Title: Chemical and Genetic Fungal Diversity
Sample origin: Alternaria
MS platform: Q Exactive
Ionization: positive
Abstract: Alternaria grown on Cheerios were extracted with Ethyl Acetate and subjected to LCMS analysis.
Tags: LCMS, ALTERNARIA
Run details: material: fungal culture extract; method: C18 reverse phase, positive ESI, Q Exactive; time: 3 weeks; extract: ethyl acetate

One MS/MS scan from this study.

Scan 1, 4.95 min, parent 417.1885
58.0655 8
84.0445 4
134.0965 12
143.0816 7
152.0343 5
173.1326 5 C13H17+
188.0555 9
210.1126 4
229.1954 6 C17H25+
285.1464 5 C16H22NaO3+
304.1653 4
353.1725 9 C20H26NaO4+ loss of CH2O2 + H2O
371.1828 6 C20H28NaO5+ loss of CH2O2
381.1678 12
398.2315 5
399.1779 89 C21H28NaO6+ loss of H2O
400.1810 14
417.1872 100 C21H30NaO7+ (precursor)
Assignment: Likely formula C21H30O7 ([M+Na]+, ion C21H30NaO7+). Estimated probability 0.82.
